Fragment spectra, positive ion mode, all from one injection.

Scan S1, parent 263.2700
strong (>30%): 132.1382 [C7H18NO+]
medium (5-30%): 104.9921 245.1532 245.2261
weak (<5%): 95.0853 109.1010 121.1010 123.0805 123.1165 137.0959 175.1116 203.1060 205.0844 205.1222 217.1215 217.1583 245.1171 245.1898
-> Ion formula probably C14H35N2O2+. Eluted at 10.9 min.

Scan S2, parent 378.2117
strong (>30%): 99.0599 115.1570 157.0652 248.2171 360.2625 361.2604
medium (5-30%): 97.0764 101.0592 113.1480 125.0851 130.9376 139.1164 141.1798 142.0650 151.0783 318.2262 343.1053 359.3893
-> Low-mass fragments fit 142.0650 C10H8N+, 97.0764 C5H9N2+. No confident formula. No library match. Eluted at 11.0 min.

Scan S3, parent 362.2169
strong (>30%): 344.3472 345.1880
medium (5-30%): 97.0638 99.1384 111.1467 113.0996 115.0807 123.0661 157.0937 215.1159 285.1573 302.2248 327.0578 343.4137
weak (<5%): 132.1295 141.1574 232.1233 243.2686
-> Ion formula C17H32NO7+; adduct and structure open. This scan alone may not settle the call. Eluted at 11.0 min.

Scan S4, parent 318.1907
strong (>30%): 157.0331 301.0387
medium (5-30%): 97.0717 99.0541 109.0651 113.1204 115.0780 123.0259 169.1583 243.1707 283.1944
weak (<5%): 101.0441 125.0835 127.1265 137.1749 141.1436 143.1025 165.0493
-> Ion formula C15H28NO6+; adduct and structure open. This scan alone may not settle the call. Much of the strong signal is not assigned to this ion. Eluted at 11.0 min.

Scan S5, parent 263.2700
strong (>30%): 132.1381 [C7H18NO+]
medium (5-30%): 104.9920 245.1532 245.2260
weak (<5%): 109.1009 121.1010 123.0801 123.1166 137.0960 175.1116 203.1061 205.0844 217.1221 217.1591 221.1165 227.1431 245.1165 245.1900
-> Ion formula probably C14H35N2O2+. Eluted at 11.0 min.

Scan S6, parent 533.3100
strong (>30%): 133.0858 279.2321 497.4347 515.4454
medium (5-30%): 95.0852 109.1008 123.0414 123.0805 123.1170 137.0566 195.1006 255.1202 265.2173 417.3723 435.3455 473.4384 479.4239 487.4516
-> Low-mass fragments fit 133.0858 C6H13O3+, 123.1170 C9H15+, 123.0805 C8H11O+, 109.1008 C8H13+, 95.0852 C7H11+. No confident formula. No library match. Eluted at 11.1 min.

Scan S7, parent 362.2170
strong (>30%): 97.0644 [C6H9O+] 99.0437 [C5H7O2+] 101.0592 [C5H9O2+] 113.0597 [C6H9O2+] 115.0752 [C6H11O2+]
medium (5-30%): 95.0850 [C7H11+] 109.0647 [C7H9O+] 109.1007 [C8H13+] 111.0803 [C7H11O+] 123.0801 [C8H11O+] 123.1161 [C9H15+] 131.0703 [C6H11O3+] 137.0957 [C9H13O+] 137.9693 157.0851 [C8H13O3+] 169.0853 [C9H13O3+] 243.1600 344.2590
-> C17H32NO7+; most likely C17H28O7 as [M+NH4]+. No structure assigned. Eluted at 11.2 min.

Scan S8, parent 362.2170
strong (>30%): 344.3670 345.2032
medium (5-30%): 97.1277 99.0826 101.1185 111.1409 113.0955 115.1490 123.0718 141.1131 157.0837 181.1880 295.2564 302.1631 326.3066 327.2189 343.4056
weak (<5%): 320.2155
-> Ion formula C17H32NO7+; adduct and structure open. This scan alone may not settle the call. Eluted at 11.2 min.

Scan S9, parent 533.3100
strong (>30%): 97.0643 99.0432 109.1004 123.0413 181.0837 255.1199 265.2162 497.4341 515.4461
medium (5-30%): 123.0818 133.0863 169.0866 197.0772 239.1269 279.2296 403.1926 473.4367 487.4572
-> Low-mass fragments fit 133.0863 C6H13O3+, 109.1004 C8H13+. No confident formula. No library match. Eluted at 11.2 min.

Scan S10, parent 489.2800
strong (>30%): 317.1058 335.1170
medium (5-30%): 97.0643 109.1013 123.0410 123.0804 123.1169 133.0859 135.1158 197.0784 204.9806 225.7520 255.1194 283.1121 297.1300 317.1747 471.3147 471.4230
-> Low-mass fragments fit 133.0859 C6H13O3+, 123.1169 C9H15+, 123.0804 C8H11O+, 109.1013 C8H13+. No confident formula. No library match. Eluted at 11.2 min.

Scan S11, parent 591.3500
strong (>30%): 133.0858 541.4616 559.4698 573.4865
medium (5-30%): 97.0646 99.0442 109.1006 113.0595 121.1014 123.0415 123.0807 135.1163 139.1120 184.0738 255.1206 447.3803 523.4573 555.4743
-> Low-mass fragments fit 139.1120 C9H15O+, 135.1163 C10H15+, 133.0858 C6H13O3+, 123.0807 C8H11O+, 121.1014 C9H13+, 113.0595 C6H9O2+, 109.1006 C8H13+, 99.0442 C5H7O2+, 97.0646 C6H9O+. No confident formula. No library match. Eluted at 11.3 min.

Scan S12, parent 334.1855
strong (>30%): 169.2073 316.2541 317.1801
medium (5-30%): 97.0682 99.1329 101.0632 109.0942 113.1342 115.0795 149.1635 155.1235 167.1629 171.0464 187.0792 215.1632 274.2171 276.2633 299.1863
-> Ion formula C15H28NO7+; adduct and structure open. This scan alone may not settle the call. Eluted at 11.4 min.

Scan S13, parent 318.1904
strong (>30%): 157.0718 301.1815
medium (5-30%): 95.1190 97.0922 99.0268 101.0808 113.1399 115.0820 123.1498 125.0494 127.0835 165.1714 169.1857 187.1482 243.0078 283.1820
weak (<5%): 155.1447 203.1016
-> Ion formula C15H28NO6+; adduct and structure open. This scan alone may not settle the call. Much of the strong signal is not assigned to this ion. Eluted at 11.4 min.

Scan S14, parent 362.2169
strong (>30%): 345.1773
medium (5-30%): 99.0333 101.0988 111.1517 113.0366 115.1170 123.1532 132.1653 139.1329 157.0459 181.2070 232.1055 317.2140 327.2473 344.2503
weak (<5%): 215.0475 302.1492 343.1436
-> Ion formula C17H32NO7+; adduct and structure open. This scan alone may not settle the call. Eluted at 11.4 min.

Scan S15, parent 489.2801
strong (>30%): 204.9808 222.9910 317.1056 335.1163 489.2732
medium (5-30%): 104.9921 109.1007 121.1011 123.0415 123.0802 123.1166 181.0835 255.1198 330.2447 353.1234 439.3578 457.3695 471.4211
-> Low-mass fragments fit 123.1166 C9H15+, 123.0802 C8H11O+, 121.1011 C9H13+, 109.1007 C8H13+. No confident formula. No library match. Eluted at 11.4 min.

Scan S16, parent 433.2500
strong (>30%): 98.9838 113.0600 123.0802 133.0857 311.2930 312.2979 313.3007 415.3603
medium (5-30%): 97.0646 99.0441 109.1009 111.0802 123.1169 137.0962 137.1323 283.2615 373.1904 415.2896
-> Low-mass fragments fit 137.1323 C10H17+, 137.0962 C9H13O+, 133.0857 C6H13O3+, 123.1169 C9H15+, 123.0802 C8H11O+, 113.0600 C6H9O2+, 111.0802 C7H11O+, 109.1009 C8H13+, 99.0441 C5H7O2+, 97.0646 C6H9O+. No confident formula. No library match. Eluted at 11.4 min.

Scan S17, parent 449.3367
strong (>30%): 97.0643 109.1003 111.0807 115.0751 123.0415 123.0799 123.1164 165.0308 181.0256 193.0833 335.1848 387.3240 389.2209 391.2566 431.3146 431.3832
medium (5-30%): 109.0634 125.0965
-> Ion formula probably C26H45N2O4+. This scan alone may not settle the call. Eluted at 11.5 min.

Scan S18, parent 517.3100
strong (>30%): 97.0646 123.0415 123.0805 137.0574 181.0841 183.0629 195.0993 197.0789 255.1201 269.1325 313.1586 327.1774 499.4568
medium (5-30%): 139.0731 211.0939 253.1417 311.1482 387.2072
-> Low-mass fragments fit 123.0805 C8H11O+, 97.0646 C6H9O+. No confident formula. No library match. Eluted at 11.5 min.

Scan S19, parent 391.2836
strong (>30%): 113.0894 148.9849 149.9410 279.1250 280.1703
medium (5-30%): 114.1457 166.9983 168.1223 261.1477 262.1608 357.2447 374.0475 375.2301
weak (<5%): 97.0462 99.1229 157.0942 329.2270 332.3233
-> Ion formula probably C24H39O4+. Much of the strong signal is not assigned to this ion. Eluted at 11.6 min.

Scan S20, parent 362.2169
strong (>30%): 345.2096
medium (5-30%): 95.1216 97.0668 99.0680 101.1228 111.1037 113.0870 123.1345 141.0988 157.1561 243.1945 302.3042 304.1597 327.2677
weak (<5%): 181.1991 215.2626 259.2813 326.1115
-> Ion formula C17H32NO7+; adduct and structure open. This scan alone may not settle the call. Eluted at 11.6 min.

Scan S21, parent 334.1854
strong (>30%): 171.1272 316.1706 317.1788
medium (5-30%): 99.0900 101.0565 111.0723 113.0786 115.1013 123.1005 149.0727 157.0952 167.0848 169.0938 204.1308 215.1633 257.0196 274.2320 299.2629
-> Ion formula C15H28NO7+; adduct and structure open. This scan alone may not settle the call. Eluted at 11.6 min.

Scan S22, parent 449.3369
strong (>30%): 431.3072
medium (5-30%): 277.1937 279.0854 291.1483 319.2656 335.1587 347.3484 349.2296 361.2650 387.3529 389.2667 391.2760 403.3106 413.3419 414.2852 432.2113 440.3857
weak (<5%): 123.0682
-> Ion formula probably C26H45N2O4+. This scan alone may not settle the call. Eluted at 11.6 min.

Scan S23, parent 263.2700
strong (>30%): 132.1382 [C7H18NO+]
medium (5-30%): 104.9921 245.1531
weak (<5%): 109.1010 123.0803 123.1166 137.0961 146.1544 175.1121 203.1066 203.1430 205.0847 217.1222 217.1588 227.1421 245.1170 245.1892 245.2263
-> Ion formula probably C14H35N2O2+. Eluted at 11.7 min.

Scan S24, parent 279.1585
strong (>30%): 279.1566 [C16H23O4+ precursor]
medium (5-30%): 95.0852 [C7H11+] 109.1010 [C8H13+] 121.1011 [C9H13+] 123.0803 [C8H11O+] 123.1166 [C9H15+] 135.1167 [C10H15+] 137.0960 [C9H13O+] 137.1323 [C10H17+] 139.1117 [C9H15O+] 149.0232 [C8H5O3+] 177.1272 [C12H17O+] 191.1046 191.1429 [C13H19O+] 243.1375 [C16H19O2+] 261.1476 [C16H21O3+] 261.1841 261.2209
-> C16H23O4+; most likely C16H22O4 as [M+H]+. No structure assigned. Eluted at 11.7 min.
Chance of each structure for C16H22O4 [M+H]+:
- Dibutyl phthalate, CCCCOC(=O)c1ccccc1C(=O)OCCCC 0.10
- something else 0.90

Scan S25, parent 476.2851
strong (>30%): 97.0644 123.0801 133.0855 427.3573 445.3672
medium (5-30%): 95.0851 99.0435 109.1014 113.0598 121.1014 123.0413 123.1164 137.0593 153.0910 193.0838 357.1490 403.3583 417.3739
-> Low-mass fragments fit 123.1164 C9H15+, 123.0801 C8H11O+, 121.1014 C9H13+, 113.0598 C6H9O2+, 109.1014 C8H13+, 95.0851 C7H11+. No confident formula. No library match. Eluted at 11.7 min.

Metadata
Source: Homo sapiens
MS platform: LTQ Velos ETD
Material: blood plasma
Method: LC-MS/MS lipidomics, positive mode
Study: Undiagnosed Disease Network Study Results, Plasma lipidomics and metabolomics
